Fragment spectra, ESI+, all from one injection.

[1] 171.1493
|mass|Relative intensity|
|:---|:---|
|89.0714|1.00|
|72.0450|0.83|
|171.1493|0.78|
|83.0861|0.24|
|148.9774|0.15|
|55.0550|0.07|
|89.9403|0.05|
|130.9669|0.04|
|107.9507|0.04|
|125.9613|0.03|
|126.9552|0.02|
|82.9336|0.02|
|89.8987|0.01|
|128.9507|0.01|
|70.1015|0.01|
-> Likely formula C9H18N2O ([M+H]+, ion C9H19N2O+). Eluted at 15.5 min.
Chance of each structure for C9H18N2O [M+H]+: 3-Cyclohexyl-1,1-dimethylurea, CN(C)C(=O)NC1CCCCC1, p=0.28; other, p=0.72

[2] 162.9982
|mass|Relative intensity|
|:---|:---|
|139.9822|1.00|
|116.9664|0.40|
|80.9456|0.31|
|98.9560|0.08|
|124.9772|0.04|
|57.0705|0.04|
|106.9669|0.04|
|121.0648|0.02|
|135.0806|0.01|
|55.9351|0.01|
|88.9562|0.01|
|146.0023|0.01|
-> Likely inorganic or metal-containing ion. Eluted at 15.7 min.

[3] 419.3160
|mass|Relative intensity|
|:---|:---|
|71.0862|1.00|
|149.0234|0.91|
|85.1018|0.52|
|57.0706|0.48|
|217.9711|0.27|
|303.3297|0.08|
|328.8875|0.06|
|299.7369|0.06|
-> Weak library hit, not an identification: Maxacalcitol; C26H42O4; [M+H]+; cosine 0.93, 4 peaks. Ranked ion formulas (unconfirmed): C26H43O4+ (57% of fragment height). The first would be C26H42O4 as [M+H]+. If C26H43O4+: main product ions: 149.0234 C8H5O3+, 85.1018 C6H13+, 71.0862 C5H11+, 57.0706 C4H9+. Eluted at 15.4 min.

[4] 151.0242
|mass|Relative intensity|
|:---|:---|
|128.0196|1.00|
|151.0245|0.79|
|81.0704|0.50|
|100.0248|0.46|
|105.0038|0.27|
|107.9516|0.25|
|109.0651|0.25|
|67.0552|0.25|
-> Unassigned. Eluted at 15.5 min.

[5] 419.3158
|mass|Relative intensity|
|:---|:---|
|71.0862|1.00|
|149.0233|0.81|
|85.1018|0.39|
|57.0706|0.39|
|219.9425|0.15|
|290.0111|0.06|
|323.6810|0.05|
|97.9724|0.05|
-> Ranked ion formulas (unconfirmed): C26H43O4+ (74% of fragment height). The first would be C26H42O4 as [M+H]+. If C26H43O4+: fragments: 149.0233 C8H5O3+, 71.0862 C5H11+. Eluted at 15.7 min.

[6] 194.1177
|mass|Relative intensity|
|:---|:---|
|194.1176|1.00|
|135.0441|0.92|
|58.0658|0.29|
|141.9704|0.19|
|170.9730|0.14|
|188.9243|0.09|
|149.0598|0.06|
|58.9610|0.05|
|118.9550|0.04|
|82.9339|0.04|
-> Best ion formula, uncertain: C11H16NO2+. The call may need more than this one scan. Eluted at 15.6 min.
Chance of each structure for C11H15NO2 [M+H]+: Butyl 4-aminobenzoate, CCCCOC(=O)c1ccc(N)cc1, p=0.19; other, p=0.81

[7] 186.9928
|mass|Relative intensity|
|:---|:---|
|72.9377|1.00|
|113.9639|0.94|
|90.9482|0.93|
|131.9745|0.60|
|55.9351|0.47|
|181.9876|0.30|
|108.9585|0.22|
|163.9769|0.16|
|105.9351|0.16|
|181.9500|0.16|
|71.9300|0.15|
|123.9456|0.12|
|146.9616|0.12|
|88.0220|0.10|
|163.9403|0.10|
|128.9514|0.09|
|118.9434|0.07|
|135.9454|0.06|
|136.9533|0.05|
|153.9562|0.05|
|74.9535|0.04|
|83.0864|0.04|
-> Likely inorganic or metal-containing ion. Eluted at 15.6 min.

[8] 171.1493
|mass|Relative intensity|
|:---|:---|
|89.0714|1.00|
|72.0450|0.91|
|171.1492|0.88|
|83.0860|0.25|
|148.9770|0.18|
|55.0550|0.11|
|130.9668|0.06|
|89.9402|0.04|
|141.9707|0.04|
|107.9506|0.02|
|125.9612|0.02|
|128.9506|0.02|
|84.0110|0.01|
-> Fragments: 89.0714 C3H9N2O+, 83.0860 C6H11+, 72.0450 C3H6NO+, 55.0550 C4H7+. Likely formula C9H18N2O ([M+H]+, ion C9H19N2O+). Eluted at 15.6 min.
Chance of each structure for C9H18N2O [M+H]+: 3-Cyclohexyl-1,1-dimethylurea, CN(C)C(=O)NC1CCCCC1, p=0.28; other, p=0.72

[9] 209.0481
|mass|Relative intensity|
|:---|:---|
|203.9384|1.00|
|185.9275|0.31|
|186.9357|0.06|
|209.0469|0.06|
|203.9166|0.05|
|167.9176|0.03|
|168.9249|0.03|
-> Likely inorganic or metal-containing ion. Eluted at 15.5 min.

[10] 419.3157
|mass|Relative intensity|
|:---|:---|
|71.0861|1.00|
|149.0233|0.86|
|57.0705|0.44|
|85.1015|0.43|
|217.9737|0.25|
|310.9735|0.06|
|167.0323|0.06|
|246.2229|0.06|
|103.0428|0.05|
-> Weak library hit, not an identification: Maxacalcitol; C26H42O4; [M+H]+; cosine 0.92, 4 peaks. Ranked ion formulas (unconfirmed): C26H43O4+ (69% of fragment height). The first would be C26H42O4 as [M+H]+. If C26H43O4+: assigned ions: 149.0233 C8H5O3+, 71.0861 C5H11+, 57.0705 C4H9+. Eluted at 15.6 min.

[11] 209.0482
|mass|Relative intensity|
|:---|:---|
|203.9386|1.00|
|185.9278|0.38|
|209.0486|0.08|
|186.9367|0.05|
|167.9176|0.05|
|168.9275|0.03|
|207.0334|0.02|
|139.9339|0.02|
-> Likely inorganic or metal-containing ion. Eluted at 15.6 min.

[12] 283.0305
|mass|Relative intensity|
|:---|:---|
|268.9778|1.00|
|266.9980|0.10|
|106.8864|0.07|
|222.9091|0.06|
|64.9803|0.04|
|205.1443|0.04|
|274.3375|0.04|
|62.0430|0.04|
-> Likely inorganic or metal-containing ion. Eluted at 15.6 min.

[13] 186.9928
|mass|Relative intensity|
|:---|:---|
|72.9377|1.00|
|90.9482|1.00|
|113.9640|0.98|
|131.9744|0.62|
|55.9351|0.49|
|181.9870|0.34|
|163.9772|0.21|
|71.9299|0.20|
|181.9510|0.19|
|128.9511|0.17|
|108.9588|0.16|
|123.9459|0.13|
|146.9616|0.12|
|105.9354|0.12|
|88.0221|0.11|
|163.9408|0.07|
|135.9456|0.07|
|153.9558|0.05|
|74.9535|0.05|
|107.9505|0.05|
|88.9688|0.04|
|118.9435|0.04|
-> Likely inorganic or metal-containing ion. Eluted at 15.5 min.

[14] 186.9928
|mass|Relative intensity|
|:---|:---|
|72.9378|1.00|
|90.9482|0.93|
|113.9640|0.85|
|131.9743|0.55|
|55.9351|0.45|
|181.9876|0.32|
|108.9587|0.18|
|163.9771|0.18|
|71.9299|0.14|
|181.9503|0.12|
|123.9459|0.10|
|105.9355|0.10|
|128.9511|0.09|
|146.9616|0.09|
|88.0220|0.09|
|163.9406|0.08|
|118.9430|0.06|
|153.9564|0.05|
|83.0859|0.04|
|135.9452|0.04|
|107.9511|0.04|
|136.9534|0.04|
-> Likely inorganic or metal-containing ion. Eluted at 15.6 min.

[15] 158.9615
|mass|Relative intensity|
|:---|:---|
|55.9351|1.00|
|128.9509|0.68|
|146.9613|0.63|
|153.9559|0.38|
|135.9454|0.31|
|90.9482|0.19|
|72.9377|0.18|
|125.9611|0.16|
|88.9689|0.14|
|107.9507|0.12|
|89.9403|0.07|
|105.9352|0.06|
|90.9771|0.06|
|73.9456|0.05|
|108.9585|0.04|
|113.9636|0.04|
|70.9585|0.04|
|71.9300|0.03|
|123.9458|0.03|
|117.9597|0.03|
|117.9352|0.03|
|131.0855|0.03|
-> Likely inorganic or metal-containing ion. Eluted at 15.5 min.

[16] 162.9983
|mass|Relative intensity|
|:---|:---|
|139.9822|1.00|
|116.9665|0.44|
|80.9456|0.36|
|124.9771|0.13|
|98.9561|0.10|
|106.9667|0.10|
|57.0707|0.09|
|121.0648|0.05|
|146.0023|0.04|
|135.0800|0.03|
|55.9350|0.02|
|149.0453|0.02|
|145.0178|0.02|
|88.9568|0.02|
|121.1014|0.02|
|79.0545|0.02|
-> Likely inorganic or metal-containing ion. Eluted at 15.6 min.

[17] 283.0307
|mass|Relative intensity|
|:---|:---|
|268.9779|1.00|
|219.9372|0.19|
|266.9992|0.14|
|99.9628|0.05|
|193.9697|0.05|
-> Likely inorganic or metal-containing ion. Eluted at 15.4 min.

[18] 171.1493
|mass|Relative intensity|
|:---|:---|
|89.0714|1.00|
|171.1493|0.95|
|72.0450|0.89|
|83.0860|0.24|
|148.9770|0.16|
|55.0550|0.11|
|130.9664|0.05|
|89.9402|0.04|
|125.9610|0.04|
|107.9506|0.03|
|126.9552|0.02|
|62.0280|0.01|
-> Fragment formulas: 89.0714 C3H9N2O+, 83.0860 C6H11+, 72.0450 C3H6NO+. Likely formula C9H18N2O ([M+H]+, ion C9H19N2O+). Eluted at 15.5 min.
Chance of each structure for C9H18N2O [M+H]+: 3-Cyclohexyl-1,1-dimethylurea, CN(C)C(=O)NC1CCCCC1, p=0.28; other, p=0.72

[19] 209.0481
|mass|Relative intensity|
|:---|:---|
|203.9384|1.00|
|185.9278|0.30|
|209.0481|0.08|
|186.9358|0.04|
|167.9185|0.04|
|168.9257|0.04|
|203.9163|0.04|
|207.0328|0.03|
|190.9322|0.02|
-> Likely inorganic or metal-containing ion. Eluted at 15.7 min.

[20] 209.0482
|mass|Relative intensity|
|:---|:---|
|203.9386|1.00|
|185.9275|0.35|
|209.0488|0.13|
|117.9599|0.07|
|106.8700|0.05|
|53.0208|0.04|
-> Likely inorganic or metal-containing ion. This scan alone may not settle the call. Eluted at 15.4 min.

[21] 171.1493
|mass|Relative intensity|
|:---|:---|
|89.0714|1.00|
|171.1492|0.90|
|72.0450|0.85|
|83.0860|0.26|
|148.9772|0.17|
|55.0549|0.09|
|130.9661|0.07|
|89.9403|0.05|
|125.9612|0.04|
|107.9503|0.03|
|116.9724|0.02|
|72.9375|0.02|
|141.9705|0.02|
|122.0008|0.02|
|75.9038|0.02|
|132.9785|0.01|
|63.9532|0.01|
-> Peaks explained: 89.0714 C3H9N2O+, 83.0860 C6H11+, 72.0450 C3H6NO+, 55.0549 C4H7+. Likely formula C9H18N2O ([M+H]+, ion C9H19N2O+). Eluted at 15.7 min.
Chance of each structure for C9H18N2O [M+H]+: 3-Cyclohexyl-1,1-dimethylurea, CN(C)C(=O)NC1CCCCC1, p=0.28; other, p=0.72

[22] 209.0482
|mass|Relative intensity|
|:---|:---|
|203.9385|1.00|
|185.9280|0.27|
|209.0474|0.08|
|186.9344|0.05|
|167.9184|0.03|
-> Likely inorganic or metal-containing ion. This scan alone may not settle the call. Eluted at 15.4 min.

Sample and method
Sample origin: Synechocystis sp. PCC 6803 substr. GT-T
Instrument: Q Exactive HF
Study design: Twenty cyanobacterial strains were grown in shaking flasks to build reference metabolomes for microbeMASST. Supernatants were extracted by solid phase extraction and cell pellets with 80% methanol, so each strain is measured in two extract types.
Material: cell pellet
Setting: shaking flask culture
Extract: 80% methanol
Title: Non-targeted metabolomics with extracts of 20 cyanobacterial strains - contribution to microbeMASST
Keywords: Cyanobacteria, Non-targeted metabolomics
